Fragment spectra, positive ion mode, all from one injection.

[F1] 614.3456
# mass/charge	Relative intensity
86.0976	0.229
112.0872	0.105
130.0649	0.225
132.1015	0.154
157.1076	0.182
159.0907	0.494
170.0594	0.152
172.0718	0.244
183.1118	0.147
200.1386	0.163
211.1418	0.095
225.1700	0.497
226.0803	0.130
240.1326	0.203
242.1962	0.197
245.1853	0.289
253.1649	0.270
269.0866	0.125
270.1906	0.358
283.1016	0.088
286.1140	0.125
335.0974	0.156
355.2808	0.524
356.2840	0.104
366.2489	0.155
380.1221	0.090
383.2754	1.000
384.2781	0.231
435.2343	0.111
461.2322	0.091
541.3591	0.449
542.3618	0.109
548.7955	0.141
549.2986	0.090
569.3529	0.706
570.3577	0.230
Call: Fragments with one fitting formula: 159.0907 C10H11N2+, 157.1076 C6H13N4O+, 132.1015 C6H14NO2+, 130.0649 C9H8N+. Elutes at 4.0 min.

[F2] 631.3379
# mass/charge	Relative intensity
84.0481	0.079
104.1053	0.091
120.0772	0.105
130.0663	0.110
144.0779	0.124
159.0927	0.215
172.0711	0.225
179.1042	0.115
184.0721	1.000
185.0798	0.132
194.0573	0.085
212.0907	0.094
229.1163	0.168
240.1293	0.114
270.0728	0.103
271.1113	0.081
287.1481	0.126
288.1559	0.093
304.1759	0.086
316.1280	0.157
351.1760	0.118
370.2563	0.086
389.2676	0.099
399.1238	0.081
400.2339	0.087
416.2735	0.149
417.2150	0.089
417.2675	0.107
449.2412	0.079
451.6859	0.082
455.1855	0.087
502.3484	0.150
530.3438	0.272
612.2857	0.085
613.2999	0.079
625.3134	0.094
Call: Fragments with one fitting formula: 172.0711 C6H10N3O3+. Elutes at 4.1 min.

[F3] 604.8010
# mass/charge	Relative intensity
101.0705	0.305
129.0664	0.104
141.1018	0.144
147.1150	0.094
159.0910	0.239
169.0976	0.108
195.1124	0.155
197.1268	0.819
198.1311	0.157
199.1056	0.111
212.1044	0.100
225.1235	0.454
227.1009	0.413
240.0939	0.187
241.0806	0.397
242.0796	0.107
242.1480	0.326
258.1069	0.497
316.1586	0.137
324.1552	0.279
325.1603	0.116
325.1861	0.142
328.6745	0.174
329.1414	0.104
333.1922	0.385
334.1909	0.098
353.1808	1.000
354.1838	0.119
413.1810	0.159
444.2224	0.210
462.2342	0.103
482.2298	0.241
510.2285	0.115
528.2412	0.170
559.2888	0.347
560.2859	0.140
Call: Fragments with one fitting formula: 159.0910 C10H11N2+, 141.1018 C7H13N2O+, 101.0705 C4H9N2O+. Elutes at 3.4 min.

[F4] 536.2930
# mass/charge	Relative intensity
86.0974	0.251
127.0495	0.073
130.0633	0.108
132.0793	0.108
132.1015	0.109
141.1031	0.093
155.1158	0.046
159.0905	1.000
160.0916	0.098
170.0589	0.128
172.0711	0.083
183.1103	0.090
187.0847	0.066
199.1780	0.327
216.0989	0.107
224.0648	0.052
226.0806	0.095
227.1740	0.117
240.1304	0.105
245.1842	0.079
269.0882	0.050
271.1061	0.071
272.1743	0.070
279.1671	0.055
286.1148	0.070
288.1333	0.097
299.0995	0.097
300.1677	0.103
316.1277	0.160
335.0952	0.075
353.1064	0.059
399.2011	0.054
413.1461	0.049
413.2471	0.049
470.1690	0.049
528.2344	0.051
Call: Fragments with one fitting formula: 172.0711 C6H10N3O3+, 159.0905 C10H11N2+, 132.1015 C6H14NO2+, 127.0495 C5H7N2O2+. Elutes at 4.2 min.

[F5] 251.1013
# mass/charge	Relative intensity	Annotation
91.0555	0.087
93.0455	0.061
93.0736	0.062
94.0738	0.055
100.9823	0.062
105.0346	0.070
113.0277	0.072
118.0639	0.130	C8H8N+
132.0459	0.251
136.0758	0.053	C8H10NO+
146.0592	1.000	C9H8NO+
147.0641	0.107
167.1278	0.062
174.0488	0.051
175.0560	0.089
183.0177	0.064
186.1366	0.050
201.0563	0.055
206.1514	0.168
207.1476	0.047
213.9809	0.055
Call: Tentative composition C12H15N2O4+. Elutes at 3.3 min.

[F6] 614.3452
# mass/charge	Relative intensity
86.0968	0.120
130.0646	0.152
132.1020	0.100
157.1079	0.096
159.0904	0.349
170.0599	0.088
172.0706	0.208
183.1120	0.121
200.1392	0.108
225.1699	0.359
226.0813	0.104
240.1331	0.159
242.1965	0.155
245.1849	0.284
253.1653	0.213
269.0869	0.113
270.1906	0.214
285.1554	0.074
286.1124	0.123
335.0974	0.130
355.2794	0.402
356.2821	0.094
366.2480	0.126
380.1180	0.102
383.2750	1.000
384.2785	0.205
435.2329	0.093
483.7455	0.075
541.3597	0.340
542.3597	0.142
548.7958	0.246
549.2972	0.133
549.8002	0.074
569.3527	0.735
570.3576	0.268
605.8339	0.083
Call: Fragments with one fitting formula: 172.0706 C6H10N3O3+, 159.0904 C10H11N2+, 157.1079 C6H13N4O+, 132.1020 C6H14NO2+, 130.0646 C9H8N+, 86.0968 C5H12N+. Elutes at 4.0 min.

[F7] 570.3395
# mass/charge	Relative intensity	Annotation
86.0986	0.016
104.1072	0.163	C5H14NO+
125.0003	0.034
184.0724	1.000
185.0764	0.073
258.1078	0.024
412.2083	0.070	C17H35NO8P+
413.2082	0.018
452.2407	0.058	C20H39NO8P+
453.2405	0.012
516.3083	0.029
534.3171	0.074	C26H49NO8P+
535.3203	0.026
552.3292	0.118	C26H51NO9P+
553.3307	0.026
570.3392	0.080	C26H53NO10P+ precursor
Call: A weak lead: LPC 18:1;O3, C26H52NO10P, [M+H]+. Elutes at 4.1 min.

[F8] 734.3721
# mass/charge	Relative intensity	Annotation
120.0754	0.024
155.0807	0.200	C7H11N2O2+
166.0813	0.040
167.0923	0.022
201.1245	0.155	C12H15N3+•
203.0944	0.023
204.9694	0.027
207.1096	0.026
214.1149	0.030
229.1158	0.149	C8H15N5O3+•
234.1409	0.023
235.1035	0.074	C7H15N4O5+
242.1128	0.218	C10H16N3O4+
243.1141	0.049
251.0404	0.022
253.1172	0.173	C12H17N2O4+
256.1331	0.025
260.1215	0.027
292.1250	0.058	C9H18N5O6+
310.1400	0.052
328.1801	0.025
329.1855	0.026
361.1802	0.034
384.9465	0.022
385.1017	0.029
389.1831	0.136
390.1776	0.022
398.0205	0.022
407.1911	1.000
408.1933	0.144
447.2067	0.031
448.9117	0.023
506.2632	0.040	C29H36N3O5+
517.7351	0.023
570.2953	0.024
619.3139	0.031
Call: Tentative composition C34H52N7O11+. Elutes at 3.6 min.

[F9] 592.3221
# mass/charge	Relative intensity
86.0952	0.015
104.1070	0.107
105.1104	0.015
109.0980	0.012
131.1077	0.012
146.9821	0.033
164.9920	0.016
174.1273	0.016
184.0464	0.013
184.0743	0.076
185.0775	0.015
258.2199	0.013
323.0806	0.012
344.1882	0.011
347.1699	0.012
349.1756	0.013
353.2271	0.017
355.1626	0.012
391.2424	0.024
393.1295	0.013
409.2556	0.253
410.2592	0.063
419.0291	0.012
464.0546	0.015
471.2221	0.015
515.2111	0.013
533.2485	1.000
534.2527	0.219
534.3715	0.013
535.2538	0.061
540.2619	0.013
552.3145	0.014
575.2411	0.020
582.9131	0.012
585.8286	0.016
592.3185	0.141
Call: Mass differences fit C3H9N to 533.2485. Fragments with one fitting formula: 104.1070 C5H14NO+. Elutes at 4.1 min.

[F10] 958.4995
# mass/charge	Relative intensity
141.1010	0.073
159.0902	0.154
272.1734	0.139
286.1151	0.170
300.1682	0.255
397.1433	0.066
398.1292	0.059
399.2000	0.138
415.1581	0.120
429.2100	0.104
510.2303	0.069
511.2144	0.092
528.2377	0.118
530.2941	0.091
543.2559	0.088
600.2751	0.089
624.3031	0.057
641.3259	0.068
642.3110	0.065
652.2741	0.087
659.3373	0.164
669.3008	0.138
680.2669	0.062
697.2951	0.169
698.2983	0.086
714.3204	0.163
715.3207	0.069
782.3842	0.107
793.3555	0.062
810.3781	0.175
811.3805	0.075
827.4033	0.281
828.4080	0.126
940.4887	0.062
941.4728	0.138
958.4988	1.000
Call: Mass differences fit NH3 to 941.4728, H2O to 940.4887. Elutes at 3.9 min.

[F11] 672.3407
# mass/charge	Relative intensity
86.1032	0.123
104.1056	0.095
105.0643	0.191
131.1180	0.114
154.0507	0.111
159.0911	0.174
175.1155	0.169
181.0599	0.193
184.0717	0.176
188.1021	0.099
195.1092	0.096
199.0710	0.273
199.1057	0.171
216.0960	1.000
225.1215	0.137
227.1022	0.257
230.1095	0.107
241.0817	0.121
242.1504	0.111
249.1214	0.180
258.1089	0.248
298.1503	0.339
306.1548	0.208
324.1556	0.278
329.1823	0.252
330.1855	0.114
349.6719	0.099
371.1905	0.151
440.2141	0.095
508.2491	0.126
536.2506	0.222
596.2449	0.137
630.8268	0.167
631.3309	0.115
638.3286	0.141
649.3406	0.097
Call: Fragments with one fitting formula: 159.0911 C10H11N2+, 131.1180 C6H15N2O+. Elutes at 3.7 min.

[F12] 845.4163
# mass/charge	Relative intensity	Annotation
130.0649	0.121	C9H8N+
159.0907	0.472	C10H11N2+
170.0585	0.107	C9H6N4+•
172.0701	0.171
216.1018	0.136	C13H14NO2+
258.1199	0.108
286.1136	0.299	C10H16N5O5+
288.1306	0.106
299.1032	0.108
316.1284	0.261
368.1209	0.107
397.1435	0.097
399.1956	0.292
413.1490	0.083
415.1576	0.081
430.1713	0.158
470.1683	0.099
487.1911	0.137
513.2682	0.115
528.2368	0.109
530.2939	0.145
539.1884	0.176
556.2139	0.200	C28H31N5NaO6+
567.1915	0.112
584.2097	0.332
601.2360	0.195
602.2352	0.103
669.2991	0.122
686.3242	0.173
697.2935	0.280
698.2926	0.119	C39H41N5NaO6+
714.3218	0.423	C40H45N5NaO6+
715.3208	0.141
828.3918	0.218	C46H55N5NaO8+
829.3904	0.083	C45H54N6NaO8+
845.4147	1.000	C46H58N6NaO8+ precursor
Call: Tentative composition C46H58N6NaO8+. This ion alone may not settle the call. Elutes at 3.6 min.

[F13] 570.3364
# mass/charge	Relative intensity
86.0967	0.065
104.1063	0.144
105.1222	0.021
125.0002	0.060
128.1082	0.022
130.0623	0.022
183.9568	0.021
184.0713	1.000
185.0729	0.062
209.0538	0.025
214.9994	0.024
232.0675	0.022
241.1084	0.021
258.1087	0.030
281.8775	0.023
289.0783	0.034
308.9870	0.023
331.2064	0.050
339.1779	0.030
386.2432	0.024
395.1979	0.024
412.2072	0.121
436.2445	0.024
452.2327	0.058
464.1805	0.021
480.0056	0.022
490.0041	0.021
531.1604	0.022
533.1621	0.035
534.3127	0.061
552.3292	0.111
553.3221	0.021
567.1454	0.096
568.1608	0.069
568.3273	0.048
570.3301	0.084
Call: Tentative composition C26H53NO10P+. A better scan would help confirm this. Elutes at 4.2 min.

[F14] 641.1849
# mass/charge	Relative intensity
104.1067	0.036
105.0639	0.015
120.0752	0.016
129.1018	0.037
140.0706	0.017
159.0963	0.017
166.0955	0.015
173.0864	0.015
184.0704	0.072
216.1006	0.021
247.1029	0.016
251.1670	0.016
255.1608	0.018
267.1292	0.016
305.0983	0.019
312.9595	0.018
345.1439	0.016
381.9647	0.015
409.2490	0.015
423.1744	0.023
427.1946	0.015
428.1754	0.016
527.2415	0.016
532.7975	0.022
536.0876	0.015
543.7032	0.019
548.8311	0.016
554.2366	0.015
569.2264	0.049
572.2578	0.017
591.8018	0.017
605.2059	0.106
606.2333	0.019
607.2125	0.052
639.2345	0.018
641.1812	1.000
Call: Fragments with one fitting formula: 140.0706 C7H10NO2+, 129.1018 C6H13N2O+, 104.1067 C5H14NO+. Elutes at 4.1 min.

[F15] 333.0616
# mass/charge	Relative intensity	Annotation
105.0349	0.236
116.0686	0.075
120.0556	0.077	C6H6N3+
143.0857	0.059
144.0637	0.063
144.1018	0.082
145.1030	0.090
148.9967	0.061
149.0587	1.000	C9H9O2+
169.1029	0.059
176.0764	0.072
182.9927	0.060
195.0862	0.077
199.1214	0.060
213.0844	0.057
213.1099	0.069	C10H14N4Na+
218.0835	0.066
220.8815	0.071
227.0808	0.068
227.1515	0.062
229.0973	0.095
240.0897	0.088
241.0988	0.536
247.0820	0.077	C11H11N4O3+
251.1117	0.066
251.1770	0.060
255.1075	0.096
269.1167	0.088
288.2102	0.078
295.1950	0.152
313.2038	0.107
313.3780	0.068
315.1570	0.057
319.0876	0.071
331.2098	0.377
333.0605	0.625	C12H14N4NaO4S+ precursor
Call: [M+Na]+ of C12H14N4O4S, probably Sulfadimethoxine, COc1cc(NS(=O)(=O)c2ccc(N)cc2)nc(OC)n1. Likely class: Benzene and substituted derivatives. This ion alone may not settle the call. Elutes at 3.8 min.

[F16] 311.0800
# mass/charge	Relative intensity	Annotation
92.0499	0.129	C6H6N+ from *c1ccc(N)cc1
93.0560	0.017
108.0443	0.456	C6H6NO+
109.0471	0.027
110.0595	0.018
124.0505	0.016
126.0639	0.021
127.0510	0.036
139.0458	0.013
140.0442	0.011
141.0524	0.053
142.0568	0.013
154.0602	0.151	C6H8N3O2+ from *Nc1cc(OC)nc(OC)n1
155.0677	0.071
156.0105	0.203	C6H6NO2S+ from *S(=O)(=O)c1ccc(N)cc1
156.0761	1.000	C6H10N3O2+ from *Nc1cc(OC)nc(OC)n1
157.0140	0.012
157.0488	0.024
157.0784	0.065
173.0571	0.147	C9H7N3O+•
174.0625	0.016
218.0210	0.071
230.0792	0.088
236.0331	0.013
245.1007	0.123
311.0782	0.072	C12H15N4O4S+ precursor
Call: [M+H]+ of C12H14N4O4S, probably Sulfadimethoxine, COc1cc(NS(=O)(=O)c2ccc(N)cc2)nc(OC)n1. Elutes at 3.8 min.
Chance of each structure for C12H14N4O4S [M+H]+: Sulfadimethoxine, COc1cc(NS(=O)(=O)c2ccc(N)cc2)nc(OC)n1: 0.78 | sulphamoprine, COc1cc(OC)nc(NS(=O)(=O)c2ccc(N)cc2)n1: 0.09 | Sulfadoxine, COc1ncnc(NS(=O)(=O)c2ccc(N)cc2)c1OC: 0.05 | other: 0.08

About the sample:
Organism or sample type: Mus musculus
Acquired on: impact
Sample: health: colorectal cancer; material: caecum tissue; extract: methanol-water (1:1); method: C18 RP-UHPLC, Bruker Maxis Impact, positive ESI
Study: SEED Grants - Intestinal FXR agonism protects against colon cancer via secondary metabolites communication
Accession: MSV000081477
